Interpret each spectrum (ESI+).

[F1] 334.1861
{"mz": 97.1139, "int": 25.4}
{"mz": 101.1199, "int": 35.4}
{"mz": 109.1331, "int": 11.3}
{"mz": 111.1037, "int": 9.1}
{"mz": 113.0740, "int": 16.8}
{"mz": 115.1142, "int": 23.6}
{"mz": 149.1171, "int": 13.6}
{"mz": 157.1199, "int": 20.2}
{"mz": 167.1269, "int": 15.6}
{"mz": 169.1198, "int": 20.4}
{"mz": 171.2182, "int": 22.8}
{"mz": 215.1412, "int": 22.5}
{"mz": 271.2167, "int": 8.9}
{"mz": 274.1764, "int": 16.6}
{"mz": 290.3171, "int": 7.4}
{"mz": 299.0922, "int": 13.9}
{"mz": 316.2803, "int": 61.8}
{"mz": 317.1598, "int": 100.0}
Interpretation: Precursor loses NH3 to 317.1598. Small ions: 149.1171 C7H17O3+. Observed at 587 s.

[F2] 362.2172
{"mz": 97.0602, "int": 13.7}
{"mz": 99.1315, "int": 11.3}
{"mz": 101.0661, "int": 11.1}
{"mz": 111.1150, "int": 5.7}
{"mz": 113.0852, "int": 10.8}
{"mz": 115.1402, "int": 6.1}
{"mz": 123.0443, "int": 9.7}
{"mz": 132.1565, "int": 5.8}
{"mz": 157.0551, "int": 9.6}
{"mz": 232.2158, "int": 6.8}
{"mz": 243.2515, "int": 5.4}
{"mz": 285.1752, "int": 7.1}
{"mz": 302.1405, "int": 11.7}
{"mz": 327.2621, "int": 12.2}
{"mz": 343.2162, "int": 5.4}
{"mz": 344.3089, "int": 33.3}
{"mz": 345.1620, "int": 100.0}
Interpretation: Ion formula C17H32NO7+; adduct and structure open. This scan alone may not settle the call. Observed at 588 s.

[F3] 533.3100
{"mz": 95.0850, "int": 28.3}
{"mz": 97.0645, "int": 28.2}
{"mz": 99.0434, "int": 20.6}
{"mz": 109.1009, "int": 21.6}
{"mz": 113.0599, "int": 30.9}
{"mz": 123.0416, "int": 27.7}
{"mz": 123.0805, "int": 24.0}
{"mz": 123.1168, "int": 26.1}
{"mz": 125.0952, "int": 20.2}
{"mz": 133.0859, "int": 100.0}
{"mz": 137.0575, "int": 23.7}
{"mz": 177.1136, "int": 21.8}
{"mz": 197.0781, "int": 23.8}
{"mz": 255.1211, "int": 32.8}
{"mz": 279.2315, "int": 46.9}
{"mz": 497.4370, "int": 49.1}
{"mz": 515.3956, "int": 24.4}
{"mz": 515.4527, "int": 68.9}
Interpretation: Ion formula probably C30H45O8+. This scan alone may not settle the call. Observed at 593 s.

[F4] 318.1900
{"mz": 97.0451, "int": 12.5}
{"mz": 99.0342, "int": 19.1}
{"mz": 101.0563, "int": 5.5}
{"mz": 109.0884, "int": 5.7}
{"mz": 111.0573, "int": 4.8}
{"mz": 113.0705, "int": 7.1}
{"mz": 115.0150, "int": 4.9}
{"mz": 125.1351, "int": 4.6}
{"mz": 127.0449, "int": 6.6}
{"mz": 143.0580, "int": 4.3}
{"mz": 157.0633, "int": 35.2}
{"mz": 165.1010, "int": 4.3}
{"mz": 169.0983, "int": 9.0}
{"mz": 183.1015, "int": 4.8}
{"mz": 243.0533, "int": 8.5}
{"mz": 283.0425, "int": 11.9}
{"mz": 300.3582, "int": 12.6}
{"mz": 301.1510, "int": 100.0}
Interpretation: Ion formula C15H28NO6+; adduct and structure open. This scan alone may not settle the call. Observed at 598 s.

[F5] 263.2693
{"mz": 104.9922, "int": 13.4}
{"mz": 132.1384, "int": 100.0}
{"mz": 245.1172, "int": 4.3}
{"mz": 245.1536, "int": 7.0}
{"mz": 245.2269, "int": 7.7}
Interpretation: Ion formula probably C14H35N2O2+. Observed at 600 s.
Peak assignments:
  132.1384 C7H18NO+

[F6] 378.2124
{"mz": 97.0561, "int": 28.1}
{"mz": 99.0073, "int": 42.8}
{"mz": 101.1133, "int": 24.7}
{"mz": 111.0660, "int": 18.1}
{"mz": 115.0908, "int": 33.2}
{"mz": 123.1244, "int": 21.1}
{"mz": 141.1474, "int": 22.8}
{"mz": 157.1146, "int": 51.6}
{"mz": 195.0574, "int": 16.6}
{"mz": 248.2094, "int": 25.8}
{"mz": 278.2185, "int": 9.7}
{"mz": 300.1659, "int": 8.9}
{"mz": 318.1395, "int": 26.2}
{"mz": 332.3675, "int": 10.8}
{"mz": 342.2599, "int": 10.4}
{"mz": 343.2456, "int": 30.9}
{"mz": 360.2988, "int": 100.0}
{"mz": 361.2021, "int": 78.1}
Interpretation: Ion formula probably C17H32NO8+. This scan alone may not settle the call. Observed at 606 s.

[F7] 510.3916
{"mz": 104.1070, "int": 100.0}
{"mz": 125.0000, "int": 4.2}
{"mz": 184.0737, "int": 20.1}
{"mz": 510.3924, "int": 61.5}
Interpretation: Probably LPC O-18:0, C26H56NO6P, as [M+H]+. Observed at 606 s.
Peak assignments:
  104.1070 C5H14NO+
  125.0000 C2H6O4P+
  184.0737 C5H15NO4P+
  510.3924 precursor

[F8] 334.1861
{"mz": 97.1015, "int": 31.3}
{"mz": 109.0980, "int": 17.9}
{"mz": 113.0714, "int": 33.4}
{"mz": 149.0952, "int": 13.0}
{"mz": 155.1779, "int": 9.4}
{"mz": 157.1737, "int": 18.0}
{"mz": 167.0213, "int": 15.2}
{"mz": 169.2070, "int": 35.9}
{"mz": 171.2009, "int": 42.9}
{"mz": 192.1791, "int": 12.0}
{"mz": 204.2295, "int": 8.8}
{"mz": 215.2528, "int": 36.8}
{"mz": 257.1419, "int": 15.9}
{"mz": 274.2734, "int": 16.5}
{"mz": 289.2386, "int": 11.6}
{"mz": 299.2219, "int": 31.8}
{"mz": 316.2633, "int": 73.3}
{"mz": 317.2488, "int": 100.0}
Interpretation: Small ions: 113.0714 C5H9N2O+, 97.1015 C7H13+. Observed at 607 s.

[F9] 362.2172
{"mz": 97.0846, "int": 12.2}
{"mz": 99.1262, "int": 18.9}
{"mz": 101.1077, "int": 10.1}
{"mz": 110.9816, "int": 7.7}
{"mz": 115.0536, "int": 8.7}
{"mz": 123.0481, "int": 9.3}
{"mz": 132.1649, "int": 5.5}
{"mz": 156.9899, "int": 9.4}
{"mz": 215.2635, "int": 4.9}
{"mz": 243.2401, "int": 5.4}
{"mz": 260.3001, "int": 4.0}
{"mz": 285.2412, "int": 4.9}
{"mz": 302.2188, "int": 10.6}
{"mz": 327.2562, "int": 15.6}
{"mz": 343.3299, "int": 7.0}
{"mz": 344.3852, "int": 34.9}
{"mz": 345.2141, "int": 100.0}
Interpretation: Ion formula C17H32NO7+; adduct and structure open. This scan alone may not settle the call. Observed at 608 s.

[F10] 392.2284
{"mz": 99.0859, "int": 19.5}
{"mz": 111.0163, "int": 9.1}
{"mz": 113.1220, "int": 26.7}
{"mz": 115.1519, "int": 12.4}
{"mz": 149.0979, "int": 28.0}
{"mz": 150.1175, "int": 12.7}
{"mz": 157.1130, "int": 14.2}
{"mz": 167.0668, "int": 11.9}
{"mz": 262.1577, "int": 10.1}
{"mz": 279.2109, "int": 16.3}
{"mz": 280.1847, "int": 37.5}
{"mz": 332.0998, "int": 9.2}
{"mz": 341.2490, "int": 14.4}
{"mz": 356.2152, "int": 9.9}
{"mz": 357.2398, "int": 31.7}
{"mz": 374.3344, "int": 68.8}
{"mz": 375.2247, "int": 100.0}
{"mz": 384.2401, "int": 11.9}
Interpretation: Ion formula probably C18H34NO8+. This scan alone may not settle the call. Observed at 618 s.

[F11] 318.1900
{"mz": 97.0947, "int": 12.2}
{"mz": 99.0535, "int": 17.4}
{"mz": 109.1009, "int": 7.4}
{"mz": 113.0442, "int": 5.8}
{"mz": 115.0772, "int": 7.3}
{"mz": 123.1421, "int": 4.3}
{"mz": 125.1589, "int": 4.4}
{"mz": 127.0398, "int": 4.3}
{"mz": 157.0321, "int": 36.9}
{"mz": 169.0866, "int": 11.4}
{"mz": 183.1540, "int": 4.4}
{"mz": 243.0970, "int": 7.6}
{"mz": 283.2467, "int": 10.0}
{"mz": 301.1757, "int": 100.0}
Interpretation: Ion formula C15H28NO6+; adduct and structure open. This scan alone may not settle the call. Much of the strong signal is not assigned to this ion. Observed at 629 s.

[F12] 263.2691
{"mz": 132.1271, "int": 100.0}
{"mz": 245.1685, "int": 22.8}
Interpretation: Ion formula probably C14H35N2O2+. This scan alone may not settle the call. Observed at 636 s.

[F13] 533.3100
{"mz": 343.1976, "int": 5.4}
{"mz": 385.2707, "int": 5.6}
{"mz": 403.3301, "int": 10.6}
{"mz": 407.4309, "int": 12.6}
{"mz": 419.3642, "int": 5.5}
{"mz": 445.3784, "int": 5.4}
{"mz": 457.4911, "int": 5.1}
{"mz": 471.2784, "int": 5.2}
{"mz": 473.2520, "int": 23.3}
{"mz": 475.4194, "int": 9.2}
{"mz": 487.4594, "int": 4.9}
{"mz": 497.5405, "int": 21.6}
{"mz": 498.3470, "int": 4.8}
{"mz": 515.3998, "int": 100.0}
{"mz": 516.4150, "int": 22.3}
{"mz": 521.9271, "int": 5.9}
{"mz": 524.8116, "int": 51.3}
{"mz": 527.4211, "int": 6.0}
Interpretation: Ion formula probably C30H45O8+. This scan alone may not settle the call. Observed at 640 s.

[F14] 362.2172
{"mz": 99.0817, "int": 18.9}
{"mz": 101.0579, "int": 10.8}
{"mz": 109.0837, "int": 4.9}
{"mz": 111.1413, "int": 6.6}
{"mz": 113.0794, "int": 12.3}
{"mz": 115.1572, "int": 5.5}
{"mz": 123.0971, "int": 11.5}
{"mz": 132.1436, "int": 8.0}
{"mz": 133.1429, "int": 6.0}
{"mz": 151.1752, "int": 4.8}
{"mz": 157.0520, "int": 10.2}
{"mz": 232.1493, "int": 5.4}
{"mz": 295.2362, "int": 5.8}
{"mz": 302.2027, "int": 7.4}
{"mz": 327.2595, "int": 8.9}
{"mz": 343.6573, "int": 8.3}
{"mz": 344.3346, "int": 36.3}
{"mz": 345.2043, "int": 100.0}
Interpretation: Ion formula C17H32NO7+; adduct and structure open. This scan alone may not settle the call. Observed at 645 s.

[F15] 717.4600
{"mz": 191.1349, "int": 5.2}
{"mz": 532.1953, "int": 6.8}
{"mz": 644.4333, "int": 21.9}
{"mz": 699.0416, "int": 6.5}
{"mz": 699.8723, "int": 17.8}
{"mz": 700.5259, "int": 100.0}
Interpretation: Ion formula probably C42H61N4O6+. This scan alone may not settle the call. Much of the strong signal is not assigned to this ion. Observed at 655 s.

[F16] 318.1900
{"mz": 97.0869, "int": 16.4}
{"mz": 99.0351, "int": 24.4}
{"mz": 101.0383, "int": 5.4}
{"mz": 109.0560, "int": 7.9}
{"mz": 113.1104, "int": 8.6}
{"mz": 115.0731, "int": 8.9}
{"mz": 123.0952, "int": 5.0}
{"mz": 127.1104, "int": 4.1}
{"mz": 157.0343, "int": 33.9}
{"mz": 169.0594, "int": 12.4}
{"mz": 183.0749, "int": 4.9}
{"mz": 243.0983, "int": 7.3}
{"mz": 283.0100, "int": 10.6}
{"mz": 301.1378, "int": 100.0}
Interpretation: Ion formula C15H28NO6+; adduct and structure open. This scan alone may not settle the call. Much of the strong signal is not assigned to this ion. Observed at 659 s.

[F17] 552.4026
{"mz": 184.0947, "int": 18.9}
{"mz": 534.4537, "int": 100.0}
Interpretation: Ion formula probably C28H59NO7P+. This scan alone may not settle the call. Much of the strong signal is not assigned to this ion. Observed at 667 s.

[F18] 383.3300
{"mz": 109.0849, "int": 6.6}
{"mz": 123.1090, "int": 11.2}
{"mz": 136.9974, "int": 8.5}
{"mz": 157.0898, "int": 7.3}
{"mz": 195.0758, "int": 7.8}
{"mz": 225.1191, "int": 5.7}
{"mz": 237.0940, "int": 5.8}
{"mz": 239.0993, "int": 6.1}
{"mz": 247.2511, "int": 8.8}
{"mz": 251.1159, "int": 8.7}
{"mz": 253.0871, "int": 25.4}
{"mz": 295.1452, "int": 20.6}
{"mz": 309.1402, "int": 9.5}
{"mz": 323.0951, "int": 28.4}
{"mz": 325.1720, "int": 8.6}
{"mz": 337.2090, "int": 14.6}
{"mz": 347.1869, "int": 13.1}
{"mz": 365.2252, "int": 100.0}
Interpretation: Ion formula probably C27H43O+. This scan alone may not settle the call. Observed at 678 s.

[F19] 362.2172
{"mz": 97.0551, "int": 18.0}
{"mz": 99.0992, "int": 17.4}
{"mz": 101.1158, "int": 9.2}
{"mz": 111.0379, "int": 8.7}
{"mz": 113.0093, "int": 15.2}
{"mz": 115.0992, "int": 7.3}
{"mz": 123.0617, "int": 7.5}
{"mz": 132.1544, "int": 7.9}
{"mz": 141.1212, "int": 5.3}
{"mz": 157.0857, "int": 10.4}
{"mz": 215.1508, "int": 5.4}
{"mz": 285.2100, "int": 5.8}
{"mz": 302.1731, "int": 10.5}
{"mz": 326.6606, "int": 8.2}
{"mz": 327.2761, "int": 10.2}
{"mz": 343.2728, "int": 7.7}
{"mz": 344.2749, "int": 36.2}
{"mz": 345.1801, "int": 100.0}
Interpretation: Ion formula C17H32NO7+; adduct and structure open. This scan alone may not settle the call. Observed at 682 s.

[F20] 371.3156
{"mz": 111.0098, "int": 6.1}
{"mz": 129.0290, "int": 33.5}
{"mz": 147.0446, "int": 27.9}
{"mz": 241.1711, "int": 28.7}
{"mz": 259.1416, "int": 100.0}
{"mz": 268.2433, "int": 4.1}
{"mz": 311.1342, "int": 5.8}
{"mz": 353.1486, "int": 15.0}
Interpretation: Ion formula C22H43O4+; adduct and structure open. This scan alone may not settle the call. Much of the strong signal is not assigned to this ion. Observed at 706 s.

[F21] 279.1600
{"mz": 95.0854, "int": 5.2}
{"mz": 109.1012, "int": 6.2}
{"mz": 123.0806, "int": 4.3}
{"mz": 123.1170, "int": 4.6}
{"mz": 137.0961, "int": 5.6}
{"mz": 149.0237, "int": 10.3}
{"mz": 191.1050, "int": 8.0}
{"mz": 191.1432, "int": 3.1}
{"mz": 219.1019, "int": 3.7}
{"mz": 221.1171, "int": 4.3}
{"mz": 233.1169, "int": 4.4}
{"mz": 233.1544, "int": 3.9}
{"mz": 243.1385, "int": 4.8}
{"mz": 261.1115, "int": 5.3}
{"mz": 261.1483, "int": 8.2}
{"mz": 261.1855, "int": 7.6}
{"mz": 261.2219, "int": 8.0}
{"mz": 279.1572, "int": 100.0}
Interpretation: Ion formula probably C16H23O4+. Observed at 707 s.
Peak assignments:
  95.0854 C7H11+
  109.1012 C8H13+
  123.0806 C8H11O+
  123.1170 C9H15+
  137.0961 C9H13O+
  149.0237 C8H5O3+
  191.1432 C13H19O+ loss of C3H4O3
  219.1019 C13H15O3+ loss of C3H8O
  221.1171 C13H17O3+ loss of C3H6O
  233.1169 C14H17O3+ loss of C2H6O
  233.1544 C15H21O2+ loss of CH2O2
  243.1385 C16H19O2+ loss of 2 H2O
  261.1483 C16H21O3+ loss of H2O
  279.1572 precursor

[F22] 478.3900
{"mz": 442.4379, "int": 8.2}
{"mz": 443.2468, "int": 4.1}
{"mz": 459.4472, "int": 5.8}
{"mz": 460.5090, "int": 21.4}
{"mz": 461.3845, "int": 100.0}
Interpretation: Ion formula probably C29H52NO4+. This scan alone may not settle the call. Observed at 715 s.
Peak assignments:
  461.3845 C29H51NO3+•

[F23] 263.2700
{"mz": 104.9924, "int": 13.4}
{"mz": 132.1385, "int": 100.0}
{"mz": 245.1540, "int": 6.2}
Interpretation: Ion formula probably C14H35N2O2+. Observed at 719 s.
Peak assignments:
  132.1385 C7H18NO+

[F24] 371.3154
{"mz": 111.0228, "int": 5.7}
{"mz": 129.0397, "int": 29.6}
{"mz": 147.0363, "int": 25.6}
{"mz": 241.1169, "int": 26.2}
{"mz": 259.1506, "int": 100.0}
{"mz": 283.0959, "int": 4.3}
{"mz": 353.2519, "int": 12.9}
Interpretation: Ion formula C22H43O4+; adduct and structure open. This scan alone may not settle the call. Much of the strong signal is not assigned to this ion. Observed at 728 s.

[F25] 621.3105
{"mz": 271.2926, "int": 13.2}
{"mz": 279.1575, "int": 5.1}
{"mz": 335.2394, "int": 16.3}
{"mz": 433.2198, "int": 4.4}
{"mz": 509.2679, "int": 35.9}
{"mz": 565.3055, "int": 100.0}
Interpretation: Ion formula C33H51O7P2+; adduct and structure open. This scan alone may not settle the call. Much of the strong signal is not assigned to this ion. Observed at 730 s.

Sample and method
Organism: Homo sapiens
MS platform: LTQ Velos ETD
Preparation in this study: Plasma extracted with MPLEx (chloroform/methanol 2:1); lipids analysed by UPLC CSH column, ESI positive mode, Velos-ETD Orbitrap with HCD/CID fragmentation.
Material: blood plasma
Method: LC-MS/MS lipidomics, positive mode
Title: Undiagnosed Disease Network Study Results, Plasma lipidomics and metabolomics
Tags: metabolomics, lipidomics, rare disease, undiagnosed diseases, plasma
